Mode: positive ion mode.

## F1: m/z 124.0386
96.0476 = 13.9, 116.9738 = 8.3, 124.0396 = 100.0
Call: The ion is C6H6NO2+. A better scan would help confirm this. Eluted at 265 s.

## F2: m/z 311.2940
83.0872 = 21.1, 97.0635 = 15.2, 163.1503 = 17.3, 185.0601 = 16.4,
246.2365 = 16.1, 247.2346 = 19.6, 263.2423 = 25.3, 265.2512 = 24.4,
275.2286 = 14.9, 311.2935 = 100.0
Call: Ion formula probably C20H39O2+. A better scan would help confirm this. Some main peaks are unassigned, so the spectrum may be mixed. Eluted at 266 s.

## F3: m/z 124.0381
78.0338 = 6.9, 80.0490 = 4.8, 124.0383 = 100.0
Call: [M+H]+ of C6H5NO2; a weak lead is nicotinic acid, O=C(O)c1cccnc1 or something close to it. Eluted at 267 s.
Peak assignments: 78.0338 C5H4N+ (CH2O2 lost); 80.0490 C5H6N+ (CO2 lost); 124.0383 precursor
Chance of each structure for C6H5NO2 [M+H]+: 0.43 nicotinic acid, O=C(O)c1cccnc1; 0.57 not listed

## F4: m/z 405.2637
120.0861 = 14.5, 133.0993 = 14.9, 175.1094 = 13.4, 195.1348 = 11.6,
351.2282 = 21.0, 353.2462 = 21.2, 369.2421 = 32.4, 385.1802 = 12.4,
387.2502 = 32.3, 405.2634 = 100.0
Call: Ion formula probably C24H37O5+. Eluted at 268 s.
Peak assignments: 133.0993 C10H13+; 175.1094 C12H15O+; 351.2282 C24H31O2+ (3 H2O lost); 369.2421 C24H33O3+ (2 H2O lost); 387.2502 C24H35O4+ (H2O lost); 405.2634 precursor

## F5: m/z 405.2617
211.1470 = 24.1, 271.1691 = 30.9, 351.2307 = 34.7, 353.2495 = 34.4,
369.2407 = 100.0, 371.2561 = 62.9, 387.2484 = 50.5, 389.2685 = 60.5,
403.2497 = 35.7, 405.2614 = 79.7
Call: Mass differences fit H2O to 387.2484, 2 H2O to 369.2407, 3 H2O to 351.2307. Eluted at 269 s.

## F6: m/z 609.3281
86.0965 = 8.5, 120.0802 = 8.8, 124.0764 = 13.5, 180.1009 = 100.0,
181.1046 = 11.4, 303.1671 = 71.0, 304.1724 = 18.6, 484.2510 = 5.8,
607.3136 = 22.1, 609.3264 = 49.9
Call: Likely formula C33H44N4O7 ([M+H]+, ion C33H45N4O7+). Likely class: Tetrapyrroles and derivatives. Eluted at 270 s.
Peak assignments: 86.0965 C5H12N+; 120.0802 C8H10N+; 124.0764 C7H10NO+; 180.1009 C10H14NO2+; 609.3264 precursor
Chance of each structure for C33H44N4O7 [M+H]+: 0.30 CCC1=C(C)C(Cc2[nH]c(Cc3[nH]c(CC4NC(=O)C(C)=C4CCO)c(C)c3CCC(=O)O)c(CCC(=O)O)c2C)NC1=O; 0.04 CC=C1C(=O)NC(Cc2[nH]c(Cc3[nH]c(=CC4NC(=O)C(C)C4CC)c(=CO)c3CCC(=O)O)c(CCC(=O)O)c2C)C1C; 0.04 CCC1C(=O)NC(Cc2[nH]c(Cc3[nH]c(C=C4NC(=O)C(C)C4CC)c(C)c3CCC(=O)O)c(CCC(=O)O)c2C)C1=CO; 0.62 not listed

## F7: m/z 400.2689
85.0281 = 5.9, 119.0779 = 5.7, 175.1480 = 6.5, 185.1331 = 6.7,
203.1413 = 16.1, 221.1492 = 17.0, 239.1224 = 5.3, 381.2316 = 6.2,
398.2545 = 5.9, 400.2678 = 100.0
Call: Ion formula probably C21H38NO6+. A better scan would help confirm this. Eluted at 274 s.

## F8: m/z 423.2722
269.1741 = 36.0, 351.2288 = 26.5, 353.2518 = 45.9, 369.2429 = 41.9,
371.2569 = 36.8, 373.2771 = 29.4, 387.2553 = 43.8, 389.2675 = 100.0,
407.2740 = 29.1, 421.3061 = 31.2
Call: Mass differences fit 3 H2O to 369.2429. Eluted at 277 s.

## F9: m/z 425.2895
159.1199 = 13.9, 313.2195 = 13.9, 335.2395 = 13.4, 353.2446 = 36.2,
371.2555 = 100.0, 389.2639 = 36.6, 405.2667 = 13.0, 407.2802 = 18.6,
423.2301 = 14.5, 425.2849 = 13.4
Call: Likely formula C24H40O6 ([M+H]+, ion C24H41O6+). Likely class: Steroids and steroid derivatives. Eluted at 278 s.
Peak assignments: 335.2395 C17H35O6+ (C7H6 lost); 353.2446 C24H33O2+ (H8O4 lost); 371.2555 C24H35O3+ (3 H2O lost); 389.2639 C24H37O4+ (2 H2O lost); 407.2802 C24H39O5+ (H2O lost); 425.2849 precursor

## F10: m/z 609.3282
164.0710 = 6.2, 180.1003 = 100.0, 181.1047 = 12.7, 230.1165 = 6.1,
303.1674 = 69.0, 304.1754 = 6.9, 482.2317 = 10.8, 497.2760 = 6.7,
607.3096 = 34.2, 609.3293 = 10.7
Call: Ion formula probably C33H45N4O7+. A better scan would help confirm this. Eluted at 278 s.
Peak assignments: 164.0710 C9H10NO2+; 180.1003 C10H14NO2+; 230.1165 C14H16NO2+; 304.1754 C14H26NO6+; 482.2317 C31H32NO4+; 609.3293 precursor

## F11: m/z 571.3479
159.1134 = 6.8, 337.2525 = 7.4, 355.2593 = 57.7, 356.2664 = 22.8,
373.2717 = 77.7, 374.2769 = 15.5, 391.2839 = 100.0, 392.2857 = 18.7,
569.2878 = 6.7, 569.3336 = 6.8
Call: Likely formula C30H50O10 ([M+H]+, ion C30H51O10+). A better scan would help confirm this. Eluted at 280 s.
Peak assignments: 373.2717 C24H37O3+; 391.2839 C24H39O4+

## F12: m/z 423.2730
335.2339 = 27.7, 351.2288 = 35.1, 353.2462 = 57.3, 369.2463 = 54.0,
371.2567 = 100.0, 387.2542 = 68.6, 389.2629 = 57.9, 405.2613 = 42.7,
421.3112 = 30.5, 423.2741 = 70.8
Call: Ion formula probably C24H39O6+. Eluted at 280 s.

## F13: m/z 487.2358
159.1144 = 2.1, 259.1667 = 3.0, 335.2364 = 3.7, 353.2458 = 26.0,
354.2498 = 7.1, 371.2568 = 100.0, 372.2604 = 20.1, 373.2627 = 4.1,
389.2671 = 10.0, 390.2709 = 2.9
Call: Likely formula C24H38O8S ([M+H]+, ion C24H39O8S+). Eluted at 282 s.
Peak assignments: 371.2568 C21H39O3S+; 389.2671 C24H37O4+ (H2O4S lost)
Chance of each structure for C24H38O8S [M+H]+: 0.32 CC(CCC(=O)O)C1CCC2C3C(OS(=O)(=O)O)CC4CC(=O)CCC4(C)C3CC(O)C12C; 0.04 CC(CCC(=O)O)C1CCC2C3C(O)CC4CC(=O)CCC4(C)C3CC(OS(=O)(=O)O)C12C (in silico); 0.03 CC(CCC(=O)O)C1CCC2C3C(O)C=C4CC(OS(=O)(=O)O)CCC4(C)C3CC(O)C12C (in silico); 0.61 not listed

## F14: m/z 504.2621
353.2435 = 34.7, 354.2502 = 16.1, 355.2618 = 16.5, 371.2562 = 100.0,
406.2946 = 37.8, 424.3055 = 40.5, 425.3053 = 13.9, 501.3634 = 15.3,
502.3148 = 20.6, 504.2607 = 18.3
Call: Ion formula probably C24H42NO8S+. A better scan would help confirm this. Eluted at 283 s.

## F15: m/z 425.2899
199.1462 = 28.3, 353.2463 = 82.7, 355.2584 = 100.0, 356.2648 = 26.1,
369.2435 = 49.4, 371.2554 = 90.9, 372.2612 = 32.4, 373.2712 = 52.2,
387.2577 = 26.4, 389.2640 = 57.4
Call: Ion formula probably C24H41O6+. Eluted at 284 s.

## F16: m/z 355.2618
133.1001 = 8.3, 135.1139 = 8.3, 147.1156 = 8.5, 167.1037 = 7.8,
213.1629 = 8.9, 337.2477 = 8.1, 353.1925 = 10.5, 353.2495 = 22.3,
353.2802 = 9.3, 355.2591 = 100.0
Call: Ion formula probably C24H35O2+. Eluted at 285 s.

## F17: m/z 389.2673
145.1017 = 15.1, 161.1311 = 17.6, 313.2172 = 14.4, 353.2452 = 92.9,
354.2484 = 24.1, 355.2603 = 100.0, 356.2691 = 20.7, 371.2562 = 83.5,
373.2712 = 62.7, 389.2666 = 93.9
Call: The ion is C24H37O4+. Possibly formed in the source. Eluted at 286 s.
Peak assignments: 145.1017 C11H13+; 161.1311 C12H17+; 313.2172 C21H29O2+ (C3H8O2 lost); 353.2452 C24H33O2+ (2 H2O lost); 371.2562 C24H35O3+ (H2O lost); 389.2666 precursor

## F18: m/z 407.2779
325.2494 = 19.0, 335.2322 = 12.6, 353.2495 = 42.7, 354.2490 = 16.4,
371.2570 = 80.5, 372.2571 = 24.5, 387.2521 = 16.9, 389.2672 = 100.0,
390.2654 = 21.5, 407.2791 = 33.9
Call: [M+H]+ of C24H38O5; probably 3-alpha-7-beta-12-keto, CC(CCC(=O)O)C1CCC2C3C(O)CC4CC(O)CCC4(C)C3CC(=O)C12C or a near isomer. Eluted at 286 s.
Peak assignments: 325.2494 C23H33O+ (CH6O4 lost); 335.2322 C24H31O+ (H8O4 lost); 371.2570 C24H35O3+ (2 H2O lost); 389.2672 C24H37O4+ (H2O lost); 407.2791 precursor
Chance of each structure for C24H38O5 [M+H]+: 0.20 3-alpha-7-beta-12-keto, CC(CCC(=O)O)C1CCC2C3C(O)CC4CC(O)CCC4(C)C3CC(=O)C12C; 0.09 CC(CCC(=O)O)C1CCC2C3C(=O)CC4CC(O)CCC4(C)C3C(O)CC12C; 0.08 3alpha,12beta-Dihydroxy-11-oxo-5beta-cholan-24-oic Acid, CC(CCC(=O)O)C1CCC2C3CCC4CC(O)CCC4(C)C3C(=O)C(O)C12C; 0.03 CC(CCC(=O)O)C1CC(=O)C2C3CCC4CC(O)CCC4(C)C3CC(O)C12C; 0.60 not listed

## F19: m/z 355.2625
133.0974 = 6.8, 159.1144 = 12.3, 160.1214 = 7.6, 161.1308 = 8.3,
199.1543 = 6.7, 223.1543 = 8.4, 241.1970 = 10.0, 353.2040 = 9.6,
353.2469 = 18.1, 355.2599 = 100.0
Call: Ion formula probably C24H35O2+. Eluted at 287 s.

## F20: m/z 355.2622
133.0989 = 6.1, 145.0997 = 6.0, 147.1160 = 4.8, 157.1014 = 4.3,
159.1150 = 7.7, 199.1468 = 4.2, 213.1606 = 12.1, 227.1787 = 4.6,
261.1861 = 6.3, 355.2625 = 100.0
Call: The ion is C24H35O2+. Eluted at 289 s.

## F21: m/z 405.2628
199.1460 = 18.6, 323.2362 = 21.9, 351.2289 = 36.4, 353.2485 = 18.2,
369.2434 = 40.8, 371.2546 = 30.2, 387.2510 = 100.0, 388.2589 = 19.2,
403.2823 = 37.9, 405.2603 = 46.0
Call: Likely formula C24H36O5 ([M+H]+, ion C24H37O5+). Eluted at 293 s.
Peak assignments: 199.1460 C15H19+; 323.2362 C23H31O+ (CH6O4 lost); 351.2289 C24H31O2+ (3 H2O lost); 369.2434 C24H33O3+ (2 H2O lost); 387.2510 C24H35O4+ (H2O lost); 405.2603 precursor
Chance of each structure for C24H36O5 [M+H]+: 0.09 3alpha-Hydroxy-1,7-dioxo-5beta-cholan-24-oic Acid, CC(CCC(=O)O)C1CCC2C3C(=O)CC4CC(O)CC(=O)C4(C)C3CCC12C; 0.04 2beta,3beta-Dihydroxy-6-oxo-5alpha-chol-7-en-24-oic acid, CC(CCC(=O)O)C1CCC2C3=CC(=O)C4CC(O)C(O)CC4(C)C3CCC21C; 0.03 7beta-hydroxy-3,12-dioxo-5beta-cholan-24-oate, CC(CCC(=O)O)C1CCC2C3C(O)CC4CC(=O)CCC4(C)C3CC(=O)C12C; 0.84 not listed

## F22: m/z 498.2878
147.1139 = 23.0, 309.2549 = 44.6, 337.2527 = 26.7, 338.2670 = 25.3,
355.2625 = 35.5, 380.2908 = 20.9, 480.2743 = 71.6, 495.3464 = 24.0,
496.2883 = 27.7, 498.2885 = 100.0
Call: Ion formula probably C26H44NO6S+. Likely class: Steroids and steroid derivatives. Eluted at 293 s.
Peak assignments: 309.2549 C23H33+; 338.2670 C20H36NO3+; 480.2743 C26H42NO5S+ (H2O lost); 498.2885 precursor

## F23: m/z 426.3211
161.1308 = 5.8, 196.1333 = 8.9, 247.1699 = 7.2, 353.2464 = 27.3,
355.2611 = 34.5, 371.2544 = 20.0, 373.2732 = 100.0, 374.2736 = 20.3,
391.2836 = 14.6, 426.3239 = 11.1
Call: [M+NH4]+ of C24H40O5; probably cholic acid, CC(CCC(=O)O)C1CCC2C3C(O)CC4CC(O)CCC4(C)C3CC(O)C12C or a near isomer. Eluted at 294 s.
Peak assignments: 161.1308 C12H17+; 196.1333 C11H18NO2+; 355.2611 C24H35O2+ (H9NO3 lost); 373.2732 C24H37O3+ (2 H2O + NH3 lost); 391.2836 C24H39O4+ (H2O + NH3 lost); 426.3239 precursor
Chance of each structure for C24H40O5 [M+NH4]+: 0.24 cholic acid, CC(CCC(=O)O)C1CCC2C3C(O)CC4CC(O)CCC4(C)C3CC(O)C12C; 0.11 Muricholic acid, CC(CCC(=O)O)C1CCC2C3C(O)C(O)C4CC(O)CCC4(C)C3CCC12C; 0.03 1,3,12-Trihydroxycholan-24-oic acid, CC(CCC(=O)O)C1CCC2C3CCC4CC(O)CC(O)C4(C)C3CC(O)C12C; 0.03 6a,12a-Dihydroxylithocholic acid, CC(CCC(=O)O)C1CCC2C3CC(O)C4CC(O)CCC4(C)C3CC(O)C12C; 0.59 not listed

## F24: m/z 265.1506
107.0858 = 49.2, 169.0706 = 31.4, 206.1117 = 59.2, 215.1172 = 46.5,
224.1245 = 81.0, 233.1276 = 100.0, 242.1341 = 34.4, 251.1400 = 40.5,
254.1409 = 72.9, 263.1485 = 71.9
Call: Low-mass fragments fit 107.0858 C8H11+. Eluted at 295 s.

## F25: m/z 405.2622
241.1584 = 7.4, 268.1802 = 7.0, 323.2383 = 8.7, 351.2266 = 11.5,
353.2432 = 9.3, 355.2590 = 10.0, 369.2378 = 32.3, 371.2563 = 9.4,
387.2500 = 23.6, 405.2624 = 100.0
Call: Likely formula C24H36O5 ([M+H]+, ion C24H37O5+). Eluted at 298 s.

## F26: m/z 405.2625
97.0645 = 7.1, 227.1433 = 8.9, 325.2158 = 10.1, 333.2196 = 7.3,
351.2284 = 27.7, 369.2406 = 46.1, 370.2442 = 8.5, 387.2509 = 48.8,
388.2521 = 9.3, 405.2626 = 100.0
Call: Likely formula C24H36O5 ([M+H]+, ion C24H37O5+). Eluted at 298 s.
Peak assignments: 97.0645 C6H9O+; 227.1433 C16H19O+; 325.2158 C22H29O2+ (C2H8O3 lost); 333.2196 C24H29O+ (H8O4 lost); 351.2284 C24H31O2+ (3 H2O lost); 369.2406 C24H33O3+ (2 H2O lost); 387.2509 C24H35O4+ (H2O lost); 405.2626 precursor
Chance of each structure for C24H36O5 [M+H]+: 0.24 7alpha,12alpha-dihydroxy-3-oxochol-4-en-24-oate, CC(CCC(=O)O)C1CCC2C3C(O)CC4=CC(=O)CCC4(C)C3CC(O)C12C; 0.09 3alpha,12alpha-Dihydroxy-6-oxo-5beta-chol-7-en-24-oic Acid, CC(CCC(=O)O)C1CCC2C3=CC(=O)C4CC(O)CCC4(C)C3CC(O)C21C; 0.07 CC(CCC(=O)O)C1CCC2C3C(O)CC4=CC(=O)CCC4(C)C3(O)CCC12C; 0.04 2beta,3beta-Dihydroxy-6-oxo-5alpha-chol-7-en-24-oic acid, CC(CCC(=O)O)C1CCC2C3=CC(=O)C4CC(O)C(O)CC4(C)C3CCC21C; 0.56 not listed

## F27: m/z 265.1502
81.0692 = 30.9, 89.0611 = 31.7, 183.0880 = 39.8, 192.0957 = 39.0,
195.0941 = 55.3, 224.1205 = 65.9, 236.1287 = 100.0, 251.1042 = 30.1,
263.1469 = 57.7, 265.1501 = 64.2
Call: Not annotated. Eluted at 299 s.

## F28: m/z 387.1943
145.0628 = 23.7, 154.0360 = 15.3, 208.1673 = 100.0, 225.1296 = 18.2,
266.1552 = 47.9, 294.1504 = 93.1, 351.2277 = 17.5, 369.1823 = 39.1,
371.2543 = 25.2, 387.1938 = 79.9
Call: Mass differences fit H2O to 369.1823. Ranked ion formulas (unconfirmed): C18H31N2O5S+ (score 0.38, explains 75%). Eluted at 299 s.

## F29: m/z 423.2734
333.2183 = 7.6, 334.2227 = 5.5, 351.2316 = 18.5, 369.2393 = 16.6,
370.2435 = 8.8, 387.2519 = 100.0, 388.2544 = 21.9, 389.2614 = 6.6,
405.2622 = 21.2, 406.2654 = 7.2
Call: Ion formula probably C24H39O6+. A better scan would help confirm this. Eluted at 300 s.
Peak assignments: 333.2183 C24H29O+ (H10O5 lost); 351.2316 C24H31O2+ (H8O4 lost); 369.2393 C24H33O3+ (3 H2O lost); 387.2519 C24H35O4+ (2 H2O lost); 405.2622 C24H37O5+ (H2O lost)

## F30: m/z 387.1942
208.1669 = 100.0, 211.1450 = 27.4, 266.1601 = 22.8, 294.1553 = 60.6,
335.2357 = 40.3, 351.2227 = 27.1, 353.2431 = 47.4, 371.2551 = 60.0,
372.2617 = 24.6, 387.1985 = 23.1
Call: No annotation. Eluted at 301 s.

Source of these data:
Sample origin: Mus musculus
Acquired on: maXis
Sample metadata: method: reverse phase C18, ESI positive, maXis Impact HD; time: 11 months; antibiotics: none; health: NASH, obesity, HCC; treatment: high-fat diet; strain: C57Bl/6; material: feces; genotype: wild type; extract: ethanol-water (9:1)
Data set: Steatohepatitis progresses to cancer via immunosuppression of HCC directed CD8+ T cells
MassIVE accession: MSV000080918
